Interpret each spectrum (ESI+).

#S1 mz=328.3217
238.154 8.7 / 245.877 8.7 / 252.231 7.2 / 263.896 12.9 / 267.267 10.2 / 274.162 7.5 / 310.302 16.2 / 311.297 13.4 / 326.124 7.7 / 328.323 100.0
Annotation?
Tentative composition C20H42NO2+. Retention 9.7 min.

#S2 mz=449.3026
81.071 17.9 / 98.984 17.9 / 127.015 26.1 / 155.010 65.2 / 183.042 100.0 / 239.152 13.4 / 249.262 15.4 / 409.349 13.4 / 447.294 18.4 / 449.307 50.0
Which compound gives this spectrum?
Unassigned. Retention 9.7 min.

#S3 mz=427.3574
147.117 18.9 (C11H15+) / 163.147 26.0 (C12H19+) / 175.149 19.1 (C13H19+) / 177.162 23.4 / 193.157 21.6 (C13H21O+) / 201.167 27.3 / 215.179 22.2 (C16H23+) / 409.347 35.2 (C29H45O+ (H2O lost)) / 425.285 32.7 / 427.355 100.0 (C29H47O2+ (precursor))
Identity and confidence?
C29H47O2+; most likely C29H46O2 as [M+H]+. No structure assigned. Retention 9.7 min.

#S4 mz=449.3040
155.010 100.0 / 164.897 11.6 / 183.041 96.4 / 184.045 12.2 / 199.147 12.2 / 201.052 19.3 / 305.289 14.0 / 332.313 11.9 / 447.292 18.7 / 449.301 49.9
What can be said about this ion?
Unknown. Retention 9.8 min.

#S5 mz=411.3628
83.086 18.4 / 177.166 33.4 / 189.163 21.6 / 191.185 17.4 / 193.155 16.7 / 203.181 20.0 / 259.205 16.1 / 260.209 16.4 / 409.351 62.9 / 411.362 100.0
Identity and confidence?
The ion is C29H47O+. This scan alone may not settle the call. Retention 9.8 min.

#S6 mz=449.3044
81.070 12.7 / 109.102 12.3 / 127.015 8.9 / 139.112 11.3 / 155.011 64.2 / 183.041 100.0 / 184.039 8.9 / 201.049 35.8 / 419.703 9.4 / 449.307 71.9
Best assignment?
Small ions: 81.070 C6H9+. Retention 9.8 min.

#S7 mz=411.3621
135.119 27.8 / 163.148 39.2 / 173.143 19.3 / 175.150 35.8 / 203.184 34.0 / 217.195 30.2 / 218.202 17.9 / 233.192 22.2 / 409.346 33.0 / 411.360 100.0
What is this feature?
Tentative composition C29H47O+. Retention 9.8 min.

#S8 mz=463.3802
85.101 6.8 (C6H13+) / 111.117 5.0 (C8H15+) / 165.092 63.9 (C10H13O2+) / 177.091 9.5 (C11H13O2+) / 191.110 7.5 / 399.326 4.9 (C27H43O2+ (C2H8O2 lost)) / 427.357 100.0 (C29H47O2+ (2 H2O lost)) / 428.357 27.5 / 445.364 16.5 (C29H49O3+ (H2O lost)) / 446.371 4.9
Identity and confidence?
[M+H]+ of C29H50O4; a weak lead is Cc1c(C)c2c(c(C)c1O)CCC(C)(CCCC(C)CCCC(C)(O)CCCC(C)(C)O)O2 or something close to it. Retention 9.8 min.
Structure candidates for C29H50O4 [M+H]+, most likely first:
  0.37 Cc1c(C)c2c(c(C)c1O)CCC(C)(CCCC(C)CCCC(C)(O)CCCC(C)(C)O)O2
  0.10 CC1=C(C)C(=O)C(CCC(C)(O)CCCC(C)CCCC(C)CCCC(C)(C)O)=C(C)C1=O
  0.09 Cc1c(C)c2c(c(C)c1O)CCC(C)(CCCC(C)CC(O)CC(C)CCCC(C)(C)O)O2
  0.04 Cc1c(C)c2c(c(C)c1O)CC(O)C(C)(CCCC(C)CCCC(C)CCCC(C)CO)O2 (in silico)
  0.40 not listed

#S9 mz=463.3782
165.090 89.6 (C10H13O2+) / 177.092 8.6 (C11H13O2+) / 187.113 6.9 / 191.114 8.5 / 205.127 9.8 / 231.140 6.4 / 427.358 100.0 (C29H47O2+ (2 H2O lost)) / 428.361 17.2 / 429.362 5.7 / 445.369 14.2 (C29H49O3+ (H2O lost))
Which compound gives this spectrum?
[M+H]+ of C29H50O4; a weak lead is Cc1c(C)c2c(c(C)c1O)CCC(C)(CCCC(C)CCCC(C)(O)CCCC(C)(C)O)O2 or something close to it. Retention 9.8 min.
Structure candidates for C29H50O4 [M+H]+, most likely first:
  0.37 Cc1c(C)c2c(c(C)c1O)CCC(C)(CCCC(C)CCCC(C)(O)CCCC(C)(C)O)O2
  0.10 CC1=C(C)C(=O)C(CCC(C)(O)CCCC(C)CCCC(C)CCCC(C)(C)O)=C(C)C1=O
  0.09 Cc1c(C)c2c(c(C)c1O)CCC(C)(CCCC(C)CC(O)CC(C)CCCC(C)(C)O)O2
  0.04 Cc1c(C)c2c(c(C)c1O)CC(O)C(C)(CCCC(C)CCCC(C)CCCC(C)CO)O2 (in silico)
  0.40 not listed

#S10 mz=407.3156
123.025 13.3 / 123.044 72.2 (C7H7O2+) / 123.117 12.3 (C9H15+) / 133.098 17.7 / 156.042 13.0 / 171.121 12.3 / 361.272 100.0 (C23H37O3+ (C2H6O lost)) / 362.280 51.3 / 405.344 15.8 / 407.318 51.3 (C25H43O4+ (precursor))
Which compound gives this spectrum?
Tentative composition C25H43O4+. Retention 9.8 min.
Structure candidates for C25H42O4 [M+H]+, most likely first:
  0.08 CCCCC1C=CC(C=CCCCCCCCC(=O)OCC)C(C(=O)OCC)C1
  0.04 ethyl 2-hydroxy-4-methoxy-6-pentadecylbenzoate, CCCCCCCCCCCCCCCc1cc(OC)cc(O)c1C(=O)OCC
  0.88 not listed

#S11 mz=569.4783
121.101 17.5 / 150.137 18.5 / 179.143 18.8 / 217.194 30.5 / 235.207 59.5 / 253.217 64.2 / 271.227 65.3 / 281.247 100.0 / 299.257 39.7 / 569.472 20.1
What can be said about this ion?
Small ions: 121.101 C9H13+. Retention 9.8 min.

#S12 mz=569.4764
97.099 29.5 / 161.130 25.2 / 165.128 25.7 (C11H17O+) / 189.164 21.3 (C14H21+) / 235.204 24.2 (C16H27O+) / 253.217 100.0 (C16H29O2+) / 263.233 49.6 / 271.228 90.4 (C16H31O3+) / 281.246 68.1 (C18H33O2+) / 299.257 50.8 (C18H35O3+)
Identity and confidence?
Tentative composition C34H65O6+. Retention 9.9 min.

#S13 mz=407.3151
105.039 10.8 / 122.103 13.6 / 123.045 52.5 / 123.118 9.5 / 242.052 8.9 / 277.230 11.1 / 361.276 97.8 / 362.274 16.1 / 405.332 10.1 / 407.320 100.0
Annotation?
Small ions: 123.118 C9H15+, 123.045 C7H7O2+. Retention 9.9 min.

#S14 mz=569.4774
125.133 14.7 (C9H17+) / 235.207 52.7 (C16H27O+) / 253.216 100.0 (C16H29O2+) / 254.220 20.1 / 263.238 19.4 (C18H31O+) / 271.225 72.6 (C16H31O3+) / 272.229 15.3 / 281.247 76.6 (C18H33O2+) / 299.258 40.5 (C18H35O3+) / 569.480 22.5 (C34H65O6+ (precursor))
What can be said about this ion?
Tentative composition C34H65O6+. Retention 9.9 min.

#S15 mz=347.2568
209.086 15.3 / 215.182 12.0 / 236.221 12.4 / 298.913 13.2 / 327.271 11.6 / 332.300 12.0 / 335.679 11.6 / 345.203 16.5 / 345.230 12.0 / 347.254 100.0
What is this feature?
Tentative composition C20H36NaO3+. Another ion of the same compound would help confirm this. Much of the strong signal is not assigned to this ion. Retention 9.9 min.

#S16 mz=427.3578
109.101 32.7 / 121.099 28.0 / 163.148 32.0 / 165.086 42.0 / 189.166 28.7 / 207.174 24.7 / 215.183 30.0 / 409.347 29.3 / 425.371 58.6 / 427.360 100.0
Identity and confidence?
The ion is C29H47O2+. Much of the strong signal is not assigned to this ion. Retention 9.9 min.

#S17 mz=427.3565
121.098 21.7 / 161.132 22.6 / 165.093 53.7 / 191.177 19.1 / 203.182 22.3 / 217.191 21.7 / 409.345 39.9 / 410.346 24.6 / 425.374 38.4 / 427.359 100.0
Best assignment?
Tentative composition C29H47O2+. Much of the strong signal is not assigned to this ion. Retention 9.9 min.

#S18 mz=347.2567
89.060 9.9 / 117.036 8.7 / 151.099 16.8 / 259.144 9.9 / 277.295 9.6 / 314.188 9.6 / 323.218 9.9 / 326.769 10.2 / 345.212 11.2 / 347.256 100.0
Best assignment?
Tentative composition C20H36NaO3+. Another ion of the same compound would help confirm this. Retention 9.9 min.

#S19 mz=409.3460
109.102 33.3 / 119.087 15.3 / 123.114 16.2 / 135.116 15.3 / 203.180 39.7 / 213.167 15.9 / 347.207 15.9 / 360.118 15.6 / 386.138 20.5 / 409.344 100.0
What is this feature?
Tentative composition C29H45O+. Retention 10.0 min.

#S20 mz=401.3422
121.065 4.6 (C8H9O+) / 137.059 100.0 (C8H9O2+) / 138.064 7.7 / 163.076 9.0 (C10H11O2+) / 177.091 22.8 (C11H13O2+) / 191.108 10.2 / 315.220 4.4 / 335.828 4.2 / 399.303 9.6 / 401.336 7.1 (C27H45O2+ (precursor))
Annotation?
The ion is C27H45O2+. This scan alone may not settle the call. Retention 10.0 min.
Structure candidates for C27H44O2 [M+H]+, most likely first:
  0.11 CC(=CCCC(C)CCCC1(C)CCc2cc(O)cc(C)c2O1)CCCC(C)C
  0.10 CC(=CCCC1(C)CCc2cc(O)cc(C)c2O1)CCCC(C)CCCC(C)C
  0.06 CC(C)=CCCC(C)CCCC(C)CCCC1(C)CCc2cc(O)cc(C)c2O1
  0.73 not listed

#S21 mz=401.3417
125.131 6.5 (C9H17+) / 137.059 100.0 (C8H9O2+) / 151.078 7.9 / 163.074 17.2 (C10H11O2+) / 166.089 7.3 / 177.091 26.0 (C11H13O2+) / 191.106 16.4 (C12H15O2+) / 275.198 5.7 (C18H27O2+ (C9H18 lost)) / 399.314 12.1 / 401.338 19.6 (C27H45O2+ (precursor))
Which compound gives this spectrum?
C27H45O2+; most likely C27H44O2 as [M+H]+. No structure assigned. Class: Prenol lipids. Retention 10.0 min.
Structure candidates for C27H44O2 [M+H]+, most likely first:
  0.30 CC(=CCCC(C)CCCC1(C)CCc2cc(O)cc(C)c2O1)CCCC(C)C
  0.70 not listed

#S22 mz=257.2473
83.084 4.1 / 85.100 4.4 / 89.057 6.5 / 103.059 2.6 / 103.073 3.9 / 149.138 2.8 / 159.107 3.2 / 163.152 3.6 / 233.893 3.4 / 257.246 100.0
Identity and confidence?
The ion is C16H33O2+. Possibly formed in the source. Retention 10.0 min.

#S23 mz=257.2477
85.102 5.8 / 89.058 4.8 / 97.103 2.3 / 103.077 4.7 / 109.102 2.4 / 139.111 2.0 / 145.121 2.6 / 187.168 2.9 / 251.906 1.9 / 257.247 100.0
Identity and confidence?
The ion is C16H33O2+. Possibly formed in the source. Retention 10.0 min.

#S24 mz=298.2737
81.071 5.9 / 83.084 7.8 / 85.102 8.3 / 97.100 7.1 (C7H13+) / 103.078 5.0 / 239.238 38.0 (C16H31O+ (C2H5NO lost)) / 240.241 6.9 / 257.246 100.0 (C16H33O2+ (C2H3N lost)) / 258.252 25.2 / 275.257 30.2
Identity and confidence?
Tentative composition C18H36NO2+. This scan alone may not settle the call. Retention 10.1 min.

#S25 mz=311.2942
97.101 15.3 (C7H13+) / 121.103 16.2 / 135.117 13.2 (C10H15+ (C10H24O2 lost)) / 149.133 13.8 (C11H17+ (C9H22O2 lost)) / 163.147 10.5 (C12H19+ (C8H20O2 lost)) / 247.242 26.9 (C18H31+ (C2H8O2 lost)) / 265.253 44.0 (C18H33O+ (C2H6O lost)) / 266.256 7.0 / 270.282 20.3 / 311.296 100.0 (C20H39O2+ (precursor))
Annotation?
C20H39O2+; most likely C20H38O2 as [M+H]+. No structure assigned. Class: Fatty Acyls. Retention 10.1 min.

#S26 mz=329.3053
121.102 5.5 / 135.118 11.0 (C10H15+ (C10H26O3 lost)) / 139.109 5.6 / 149.133 15.5 (C11H17+ (C9H24O3 lost)) / 167.142 6.0 (C11H19O+ (C9H22O2 lost)) / 247.245 15.5 / 248.244 5.6 / 265.251 20.2 (C18H33O+ (C2H8O2 lost)) / 311.296 100.0 (C20H39O2+ (H2O lost)) / 312.298 30.4
Annotation?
Tentative composition C20H41O3+. This scan alone may not settle the call. Retention 10.1 min.

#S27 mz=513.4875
83.085 9.9 (C6H11+) / 95.088 8.9 / 183.213 6.9 / 239.236 100.0 (C16H31O+) / 240.246 14.4 / 257.247 44.3 (C16H33O2+) / 275.261 29.6 / 413.120 7.0 / 510.435 11.6 / 511.421 9.9
Best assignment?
Tentative composition C32H65O4+. Retention 10.1 min.

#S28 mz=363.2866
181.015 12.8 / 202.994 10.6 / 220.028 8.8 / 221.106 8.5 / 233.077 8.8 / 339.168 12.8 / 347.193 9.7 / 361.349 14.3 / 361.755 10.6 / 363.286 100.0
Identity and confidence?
The ion is C21H40NaO3+. Another ion of the same compound would help confirm this. Retention 10.1 min.

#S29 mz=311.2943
95.085 9.8 (C7H11+) / 109.102 11.9 (C8H13+) / 111.116 10.0 (C8H15+) / 123.116 8.3 (C9H15+ (C11H24O2 lost)) / 135.116 12.8 (C10H15+ (C10H24O2 lost)) / 149.133 14.2 (C11H17+ (C9H22O2 lost)) / 163.150 9.3 / 247.241 29.1 (C18H31+ (C2H8O2 lost)) / 265.251 57.9 (C18H33O+ (C2H6O lost)) / 311.295 100.0 (C20H39O2+ (precursor))
Best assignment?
A weak lead: FA 18:1 ethyl ester, C20H38O2, [M+H]+. Retention 10.1 min.

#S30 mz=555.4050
145.048 62.4 (C6H9O4+) / 149.132 23.9 (C11H17+) / 189.160 24.1 / 223.061 58.7 (C11H11O5+) / 299.060 27.8 / 355.069 49.5 / 356.064 18.5 / 371.097 51.5 / 411.359 100.0 (C29H47O+ (C6H8O4 lost)) / 412.367 23.7
Best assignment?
Tentative composition C35H55O5+. This scan alone may not settle the call. Retention 10.2 min.

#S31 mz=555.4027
145.048 47.9 (C6H9O4+) / 161.132 17.5 (C12H17+) / 203.181 21.6 / 217.196 31.2 (C16H25+) / 225.042 29.1 / 299.060 23.3 / 355.068 21.3 / 371.099 32.5 / 411.362 100.0 (C29H47O+ (C6H8O4 lost)) / 412.372 37.6
Identity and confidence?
Tentative composition C35H55O5+. This scan alone may not settle the call. Retention 10.2 min.

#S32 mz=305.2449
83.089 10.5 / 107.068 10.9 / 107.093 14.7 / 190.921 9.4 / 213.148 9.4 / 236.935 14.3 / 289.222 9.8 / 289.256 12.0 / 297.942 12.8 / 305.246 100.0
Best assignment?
Tentative composition C20H33O2+. This scan alone may not settle the call. Retention 10.2 min.

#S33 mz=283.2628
83.087 21.4 / 85.101 25.4 (C6H13+ (C12H22O2 lost)) / 121.099 15.9 / 125.097 14.7 (C8H13O+ (C10H22O lost)) / 153.127 14.4 (C10H17O+ (C8H18O lost)) / 167.143 16.4 (C11H19O+ (C7H16O lost)) / 247.239 39.8 / 265.253 100.0 (C18H33O+ (H2O lost)) / 266.257 15.7 / 283.266 24.1
Which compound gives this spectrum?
The ion is C18H35O2+. This scan alone may not settle the call. Retention 10.2 min.

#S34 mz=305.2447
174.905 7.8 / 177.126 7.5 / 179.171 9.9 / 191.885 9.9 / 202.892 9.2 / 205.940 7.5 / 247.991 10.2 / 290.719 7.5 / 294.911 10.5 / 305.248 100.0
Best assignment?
Tentative composition C20H33O2+. This scan alone may not settle the call. Retention 10.2 min.

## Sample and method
Organism or sample type: Mus musculus
Instrument: maXis
Preparation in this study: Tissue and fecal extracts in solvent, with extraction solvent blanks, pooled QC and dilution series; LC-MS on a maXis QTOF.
Run details: material: feces
Title: CalTech murine model autism study
